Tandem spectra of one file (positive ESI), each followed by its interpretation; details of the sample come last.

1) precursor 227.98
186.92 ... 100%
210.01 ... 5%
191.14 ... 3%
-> Reads as inorganic or metal-containing ion. Confidence 0.65. Observed at 7.9 min. Collision energy 35.

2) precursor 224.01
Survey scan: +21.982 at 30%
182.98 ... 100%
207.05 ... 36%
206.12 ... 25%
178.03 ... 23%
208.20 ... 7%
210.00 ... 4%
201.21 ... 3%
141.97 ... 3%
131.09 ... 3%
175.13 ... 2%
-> Reads as inorganic or metal-containing ion. A better scan would help confirm this. Confidence 0.78. Observed at 7.9 min. Collision energy 35.

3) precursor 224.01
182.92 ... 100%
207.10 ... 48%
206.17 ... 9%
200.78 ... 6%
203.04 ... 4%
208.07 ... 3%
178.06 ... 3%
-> Reads as inorganic or metal-containing ion. A better scan would help confirm this. Confidence 0.78. Observed at 5.8 min. Collision energy 35.

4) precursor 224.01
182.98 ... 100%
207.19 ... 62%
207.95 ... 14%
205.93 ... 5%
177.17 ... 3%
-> Reads as inorganic or metal-containing ion. Confidence 0.65. Observed at 5.4 min. Collision energy 35.

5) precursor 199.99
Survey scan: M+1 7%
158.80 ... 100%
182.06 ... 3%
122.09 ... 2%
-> Reads as inorganic or metal-containing ion. Confidence 0.65. Observed at 7.1 min. Collision energy 35.

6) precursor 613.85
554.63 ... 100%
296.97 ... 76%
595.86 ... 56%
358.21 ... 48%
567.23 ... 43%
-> Reads as inorganic or metal-containing ion. Confidence 0.65. Observed at 6.5 min. Collision energy 35.

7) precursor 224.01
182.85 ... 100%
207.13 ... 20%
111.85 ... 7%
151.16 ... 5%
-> Reads as inorganic or metal-containing ion. Confidence 0.65. Observed at 6.9 min. Collision energy 35.

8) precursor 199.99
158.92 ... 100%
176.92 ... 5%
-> Reads as inorganic or metal-containing ion. A better scan would help confirm this. Confidence 0.78. Observed at 6.7 min. Collision energy 35.

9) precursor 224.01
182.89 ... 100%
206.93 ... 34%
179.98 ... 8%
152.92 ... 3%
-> Reads as inorganic or metal-containing ion. Confidence 0.65. Observed at 6.9 min. Collision energy 35.

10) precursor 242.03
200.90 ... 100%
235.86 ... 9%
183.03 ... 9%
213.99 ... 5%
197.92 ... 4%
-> Reads as inorganic or metal-containing ion. Confidence 0.65. Observed at 5.5 min. Collision energy 35.

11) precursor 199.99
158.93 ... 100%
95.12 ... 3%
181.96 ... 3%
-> Reads as inorganic or metal-containing ion. Confidence 0.65. Observed at 7.7 min. Collision energy 35.

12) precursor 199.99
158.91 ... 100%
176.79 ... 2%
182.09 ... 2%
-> Reads as inorganic or metal-containing ion. Confidence 0.65. Observed at 6.7 min. Collision energy 35.

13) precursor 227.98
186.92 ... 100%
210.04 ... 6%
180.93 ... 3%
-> Reads as inorganic or metal-containing ion. Confidence 0.65. Observed at 7.5 min. Collision energy 35.

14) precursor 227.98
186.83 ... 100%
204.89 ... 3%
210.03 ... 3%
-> Reads as inorganic or metal-containing ion. Confidence 0.65. Observed at 7.0 min. Collision energy 35.

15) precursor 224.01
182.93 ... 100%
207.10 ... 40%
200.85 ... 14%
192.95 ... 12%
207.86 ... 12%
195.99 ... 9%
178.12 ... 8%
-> Reads as inorganic or metal-containing ion. A better scan would help confirm this. Confidence 0.78. Observed at 7.4 min. Collision energy 35.

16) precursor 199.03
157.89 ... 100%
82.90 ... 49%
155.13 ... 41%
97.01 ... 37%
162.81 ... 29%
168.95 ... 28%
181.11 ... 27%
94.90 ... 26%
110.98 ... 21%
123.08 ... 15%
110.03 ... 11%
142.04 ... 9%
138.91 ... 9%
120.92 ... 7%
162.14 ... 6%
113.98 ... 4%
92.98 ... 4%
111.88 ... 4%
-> Reads as inorganic or metal-containing ion. Confidence 0.65. Observed at 6.4 min. Collision energy 35.

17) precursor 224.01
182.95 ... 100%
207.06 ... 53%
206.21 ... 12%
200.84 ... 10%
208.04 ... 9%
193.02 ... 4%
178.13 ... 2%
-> Reads as inorganic or metal-containing ion. A better scan would help confirm this. Confidence 0.78. Observed at 7.4 min. Collision energy 35.

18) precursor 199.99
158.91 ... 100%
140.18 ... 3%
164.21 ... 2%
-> Reads as inorganic or metal-containing ion. Confidence 0.65. Observed at 6.2 min. Collision energy 35.

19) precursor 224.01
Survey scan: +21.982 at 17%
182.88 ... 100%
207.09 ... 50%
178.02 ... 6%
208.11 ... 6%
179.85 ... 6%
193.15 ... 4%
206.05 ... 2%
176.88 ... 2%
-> Reads as inorganic or metal-containing ion. A better scan would help confirm this. Confidence 0.78. Observed at 7.8 min. Collision energy 35.

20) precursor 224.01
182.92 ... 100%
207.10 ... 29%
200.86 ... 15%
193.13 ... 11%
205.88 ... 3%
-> Reads as inorganic or metal-containing ion. A better scan would help confirm this. Confidence 0.78. Observed at 5.9 min. Collision energy 35.

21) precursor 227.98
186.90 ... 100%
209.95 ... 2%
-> Reads as inorganic or metal-containing ion. Confidence 0.65. Observed at 6.2 min. Collision energy 35.

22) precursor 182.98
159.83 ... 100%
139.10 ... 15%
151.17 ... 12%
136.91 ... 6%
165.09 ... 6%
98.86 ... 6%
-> Reads as inorganic or metal-containing ion. Confidence 0.65. Observed at 7.4 min. Collision energy 35.

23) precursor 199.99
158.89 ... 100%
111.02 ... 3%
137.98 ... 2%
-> Reads as inorganic or metal-containing ion. Confidence 0.65. Observed at 5.6 min. Collision energy 35.

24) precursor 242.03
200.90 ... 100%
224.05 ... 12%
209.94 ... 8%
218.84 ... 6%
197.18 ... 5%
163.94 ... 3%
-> Reads as inorganic or metal-containing ion. Confidence 0.65. Observed at 8.0 min. Collision energy 35.

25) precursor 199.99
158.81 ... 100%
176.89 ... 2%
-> Reads as inorganic or metal-containing ion. Confidence 0.65. Observed at 5.2 min. Collision energy 35.

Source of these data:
Listed for the study as a whole: food metagenome, blank sample
Acquired on: LTQ-FT (Thermo Fisher Scientific)
This injection: food: Tofu; organism: food metagenome
Study: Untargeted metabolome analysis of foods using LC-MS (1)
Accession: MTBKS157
